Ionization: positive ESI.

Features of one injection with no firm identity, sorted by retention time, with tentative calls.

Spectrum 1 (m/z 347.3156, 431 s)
85.1015 | 21.41 (C6H13+); 86.1040 | 1.93; 89.0589 | 100.00; 90.0649 | 4.17; 99.1187 | 5.98; 107.0690 | 2.37; 108.0721 | 1.87; 111.1156 | 2.43
113.1339 | 7.84; 117.0952 | 1.68; 125.1375 | 2.74; 127.1473 | 5.10 (C9H19+); 133.0848 | 27.00; 134.0900 | 2.99; 141.1656 | 6.78; 151.0959 | 98.00 (C6H15O4+)
152.1019 | 8.15; 165.1103 | 2.24; 197.2244 | 4.98; 241.2503 | 2.18; 285.2797 | 4.29 (C18H37O2+); 347.3144 | 28.44 (C20H43O4+ (precursor))
ID: Likely formula C20H42O4 ([M+H]+, ion C20H43O4+). A better scan would help confirm this.
Ranked candidates for C20H42O4 [M+H]+: 2-[2-(2-tetradecoxyethoxy)ethoxy]ethanol, CCCCCCCCCCCCCCOCCOCCOCCO (35%) | 2-[2-(2-tetradecan-5-yloxyethoxy)ethoxy]ethanol, CCCCCCCCCC(CCCC)OCCOCCOCCO (3%) | not listed (62%)

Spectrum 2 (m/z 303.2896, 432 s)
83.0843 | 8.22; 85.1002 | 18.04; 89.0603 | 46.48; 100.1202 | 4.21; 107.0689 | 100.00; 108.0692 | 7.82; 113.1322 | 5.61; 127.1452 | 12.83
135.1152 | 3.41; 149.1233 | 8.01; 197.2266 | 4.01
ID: Tentative composition C18H39O3+. A better scan would help confirm this.

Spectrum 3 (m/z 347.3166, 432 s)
83.0863 | 1.76; 85.1010 | 23.41 (C6H13+); 87.0432 | 3.73; 89.0590 | 87.65; 90.0636 | 3.88; 91.0744 | 3.95; 97.1062 | 4.02; 99.1045 | 2.56
107.0698 | 10.10 (C4H11O3+); 113.1338 | 3.00; 127.1440 | 2.78; 133.0850 | 34.38; 134.0888 | 4.10; 141.1658 | 5.41; 151.0959 | 100.00 (C6H15O4+); 152.1007 | 10.46
155.1767 | 2.56; 183.2020 | 2.19; 198.2392 | 1.83; 285.2710 | 2.63; 299.2762 | 2.34; 347.3170 | 20.41 (C20H43O4+ (precursor))
ID: Likely 2-[2-(2-tetradecoxyethoxy)ethoxy]ethanol, CCCCCCCCCCCCCCOCCOCCOCCO or a close isomer (C20H42O4, [M+H]+). Class: Organooxygen compounds.
Ranked candidates for C20H42O4 [M+H]+: 2-[2-(2-tetradecoxyethoxy)ethoxy]ethanol, CCCCCCCCCCCCCCOCCOCCOCCO (72%) | not listed (28%)

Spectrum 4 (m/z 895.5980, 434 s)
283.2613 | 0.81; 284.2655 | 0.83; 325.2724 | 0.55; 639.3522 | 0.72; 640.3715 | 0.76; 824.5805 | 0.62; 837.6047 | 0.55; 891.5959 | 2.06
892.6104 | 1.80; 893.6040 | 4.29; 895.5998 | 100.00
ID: Tentative composition C44H88NaO16+. This ion alone may not settle the call.

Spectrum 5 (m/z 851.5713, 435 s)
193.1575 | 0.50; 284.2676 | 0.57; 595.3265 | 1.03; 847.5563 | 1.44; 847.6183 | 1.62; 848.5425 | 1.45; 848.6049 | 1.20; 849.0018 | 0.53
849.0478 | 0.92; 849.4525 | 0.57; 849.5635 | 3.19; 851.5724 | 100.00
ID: Tentative composition C42H84NaO15+. This ion alone may not settle the call.

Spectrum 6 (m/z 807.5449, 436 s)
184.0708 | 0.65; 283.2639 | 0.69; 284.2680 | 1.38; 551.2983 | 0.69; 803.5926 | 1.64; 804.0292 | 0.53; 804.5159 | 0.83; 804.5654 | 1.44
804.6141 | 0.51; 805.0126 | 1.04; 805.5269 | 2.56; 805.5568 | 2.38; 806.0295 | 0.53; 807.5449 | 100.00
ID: Tentative composition C40H80NaO14+. This ion alone may not settle the call.

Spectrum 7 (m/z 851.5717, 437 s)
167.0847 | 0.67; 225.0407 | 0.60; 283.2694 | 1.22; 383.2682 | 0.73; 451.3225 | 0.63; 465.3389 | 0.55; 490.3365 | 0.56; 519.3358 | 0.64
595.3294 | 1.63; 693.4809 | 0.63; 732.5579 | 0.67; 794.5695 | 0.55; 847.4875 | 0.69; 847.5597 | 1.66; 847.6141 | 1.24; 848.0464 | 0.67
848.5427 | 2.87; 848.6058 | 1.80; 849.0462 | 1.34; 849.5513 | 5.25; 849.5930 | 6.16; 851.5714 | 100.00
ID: Tentative composition C42H84NaO15+. This ion alone may not settle the call.

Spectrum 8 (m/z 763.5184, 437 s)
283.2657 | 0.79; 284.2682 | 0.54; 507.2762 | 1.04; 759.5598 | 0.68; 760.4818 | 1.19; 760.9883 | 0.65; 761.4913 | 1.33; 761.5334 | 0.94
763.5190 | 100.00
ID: Tentative composition C38H76NaO13+.

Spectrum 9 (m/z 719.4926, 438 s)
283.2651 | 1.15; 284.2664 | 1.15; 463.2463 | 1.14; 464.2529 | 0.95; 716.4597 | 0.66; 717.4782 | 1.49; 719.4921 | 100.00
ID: Tentative composition C36H72NaO12+. A better scan would help confirm this.

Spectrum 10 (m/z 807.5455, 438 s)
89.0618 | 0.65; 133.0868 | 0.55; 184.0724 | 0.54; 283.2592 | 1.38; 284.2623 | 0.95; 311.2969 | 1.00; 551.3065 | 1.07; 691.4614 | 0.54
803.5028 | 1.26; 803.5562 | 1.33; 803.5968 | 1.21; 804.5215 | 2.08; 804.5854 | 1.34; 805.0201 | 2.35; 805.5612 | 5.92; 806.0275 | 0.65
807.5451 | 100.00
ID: Tentative composition C40H80NaO14+. This ion alone may not settle the call.

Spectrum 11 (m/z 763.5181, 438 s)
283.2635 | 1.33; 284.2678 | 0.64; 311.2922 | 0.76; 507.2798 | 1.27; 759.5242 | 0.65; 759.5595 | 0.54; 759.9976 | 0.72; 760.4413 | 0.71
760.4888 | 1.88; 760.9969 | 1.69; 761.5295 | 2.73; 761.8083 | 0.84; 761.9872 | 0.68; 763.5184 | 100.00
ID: Tentative composition C38H76NaO13+. This ion alone may not settle the call.

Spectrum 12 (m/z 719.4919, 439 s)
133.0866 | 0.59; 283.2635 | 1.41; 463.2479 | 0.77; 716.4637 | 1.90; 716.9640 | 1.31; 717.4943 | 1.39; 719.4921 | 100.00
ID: Tentative composition C36H72NaO12+.

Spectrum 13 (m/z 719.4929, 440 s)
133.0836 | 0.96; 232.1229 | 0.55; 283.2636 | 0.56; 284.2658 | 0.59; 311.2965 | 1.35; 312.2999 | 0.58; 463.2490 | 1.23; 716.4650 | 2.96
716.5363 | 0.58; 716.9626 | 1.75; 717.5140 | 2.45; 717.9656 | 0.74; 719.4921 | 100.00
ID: Tentative composition C36H72NaO12+. A better scan would help confirm this.

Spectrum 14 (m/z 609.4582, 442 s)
89.0592 | 7.20 (C4H9O2+); 133.0848 | 4.51 (C6H13O3+); 135.0981 | 1.07; 177.1103 | 2.70; 271.2628 | 1.11; 282.2595 | 1.06; 283.2627 | 100.00 (C18H35O2+); 284.2667 | 21.23
285.2696 | 2.52; 371.2215 | 1.16; 415.3434 | 1.66; 606.3953 | 4.76; 606.4456 | 3.26; 606.8986 | 2.79; 607.3975 | 2.29; 609.4556 | 6.91 (C32H65O10+ (precursor))
ID: Tentative composition C32H65O10+. A better scan would help confirm this.
Ranked candidates for C32H64O10 [M+H]+: CCCCCCCCCCCCCCCC(=O)OCCOCCOCCOCCOCCOCCOCCOCCO (15%) | not listed (85%)

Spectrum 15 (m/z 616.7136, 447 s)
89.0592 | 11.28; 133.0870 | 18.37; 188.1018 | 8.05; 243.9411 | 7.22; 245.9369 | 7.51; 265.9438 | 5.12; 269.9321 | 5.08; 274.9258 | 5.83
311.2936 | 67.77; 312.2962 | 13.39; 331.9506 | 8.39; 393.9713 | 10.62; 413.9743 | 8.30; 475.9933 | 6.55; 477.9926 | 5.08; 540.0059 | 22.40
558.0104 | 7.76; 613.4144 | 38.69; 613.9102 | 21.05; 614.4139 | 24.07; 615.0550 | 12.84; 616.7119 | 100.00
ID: Reads as inorganic or metal-containing ion. A better scan would help confirm this.

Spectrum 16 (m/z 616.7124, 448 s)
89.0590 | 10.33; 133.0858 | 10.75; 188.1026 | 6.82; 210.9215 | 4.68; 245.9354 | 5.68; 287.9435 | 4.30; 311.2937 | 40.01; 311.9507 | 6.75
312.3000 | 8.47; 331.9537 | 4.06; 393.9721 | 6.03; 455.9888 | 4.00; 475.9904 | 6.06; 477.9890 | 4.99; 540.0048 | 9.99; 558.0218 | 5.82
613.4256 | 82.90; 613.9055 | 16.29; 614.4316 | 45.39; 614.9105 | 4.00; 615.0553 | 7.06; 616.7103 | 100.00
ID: Low-mass fragments fit 133.0858 C6H13O3+, 89.0590 C4H9O2+. No formula scored well. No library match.

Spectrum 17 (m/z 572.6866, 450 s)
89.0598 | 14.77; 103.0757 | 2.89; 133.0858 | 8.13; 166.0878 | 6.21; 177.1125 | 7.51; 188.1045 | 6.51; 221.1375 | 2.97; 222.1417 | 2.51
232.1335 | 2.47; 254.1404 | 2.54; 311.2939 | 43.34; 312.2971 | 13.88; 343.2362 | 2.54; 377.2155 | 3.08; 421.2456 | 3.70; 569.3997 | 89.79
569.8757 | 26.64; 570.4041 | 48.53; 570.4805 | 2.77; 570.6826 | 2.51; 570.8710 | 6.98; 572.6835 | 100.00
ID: Low-mass fragments fit 133.0858 C6H13O3+, 89.0598 C4H9O2+. Possible markers: 89.0598 (polyethylene glycol unit). No formula scored well. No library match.

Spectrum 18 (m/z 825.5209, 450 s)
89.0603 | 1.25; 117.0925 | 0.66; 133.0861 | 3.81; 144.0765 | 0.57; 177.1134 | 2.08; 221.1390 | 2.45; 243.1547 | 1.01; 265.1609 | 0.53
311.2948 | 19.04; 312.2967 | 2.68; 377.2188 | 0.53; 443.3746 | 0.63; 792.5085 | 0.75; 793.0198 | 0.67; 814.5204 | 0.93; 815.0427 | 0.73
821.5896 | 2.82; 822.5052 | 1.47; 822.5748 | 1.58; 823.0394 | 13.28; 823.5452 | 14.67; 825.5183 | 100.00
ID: Low-mass fragments fit 133.0861 C6H13O3+, 89.0603 C4H9O2+. Possible markers: 133.0861 (polyethylene glycol unit). No formula scored well. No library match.

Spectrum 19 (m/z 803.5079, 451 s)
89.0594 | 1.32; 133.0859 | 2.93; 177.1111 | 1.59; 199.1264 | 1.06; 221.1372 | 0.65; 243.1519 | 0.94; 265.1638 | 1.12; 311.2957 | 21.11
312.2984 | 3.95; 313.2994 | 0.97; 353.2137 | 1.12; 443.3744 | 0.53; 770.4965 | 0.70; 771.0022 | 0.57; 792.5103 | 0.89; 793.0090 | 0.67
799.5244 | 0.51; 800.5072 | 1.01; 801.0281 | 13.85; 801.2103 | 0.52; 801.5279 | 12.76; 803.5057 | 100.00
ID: Low-mass fragments fit 133.0859 C6H13O3+, 89.0594 C4H9O2+. No formula scored well. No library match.

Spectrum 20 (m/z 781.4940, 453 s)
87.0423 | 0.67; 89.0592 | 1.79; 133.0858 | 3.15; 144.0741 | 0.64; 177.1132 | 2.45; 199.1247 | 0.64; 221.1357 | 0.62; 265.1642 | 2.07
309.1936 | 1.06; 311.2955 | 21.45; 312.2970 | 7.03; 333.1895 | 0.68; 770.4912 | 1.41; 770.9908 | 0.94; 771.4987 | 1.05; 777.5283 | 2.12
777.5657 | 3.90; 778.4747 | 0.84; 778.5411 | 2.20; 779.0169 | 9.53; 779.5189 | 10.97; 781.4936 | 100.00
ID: Low-mass fragments fit 133.0858 C6H13O3+, 89.0592 C4H9O2+. No formula scored well. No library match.

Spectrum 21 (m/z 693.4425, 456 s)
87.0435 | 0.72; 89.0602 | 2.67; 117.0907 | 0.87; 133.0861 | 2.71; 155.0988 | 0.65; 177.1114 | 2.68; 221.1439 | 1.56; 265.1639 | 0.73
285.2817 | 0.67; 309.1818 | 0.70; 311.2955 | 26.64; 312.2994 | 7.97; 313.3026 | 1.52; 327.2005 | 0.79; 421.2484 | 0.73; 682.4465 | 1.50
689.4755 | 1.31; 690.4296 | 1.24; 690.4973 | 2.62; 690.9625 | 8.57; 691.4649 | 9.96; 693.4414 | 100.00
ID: Low-mass fragments fit 133.0861 C6H13O3+, 89.0602 C4H9O2+. No formula scored well. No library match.

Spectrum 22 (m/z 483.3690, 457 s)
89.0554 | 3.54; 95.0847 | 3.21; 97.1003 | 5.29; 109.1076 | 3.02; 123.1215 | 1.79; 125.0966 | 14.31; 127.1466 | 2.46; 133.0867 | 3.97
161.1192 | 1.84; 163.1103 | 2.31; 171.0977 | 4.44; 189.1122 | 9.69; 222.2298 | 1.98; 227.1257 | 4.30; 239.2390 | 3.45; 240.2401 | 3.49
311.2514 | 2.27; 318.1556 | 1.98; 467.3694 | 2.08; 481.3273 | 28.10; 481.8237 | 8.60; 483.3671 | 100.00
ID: Tentative composition C28H51O6+. A better scan would help confirm this.
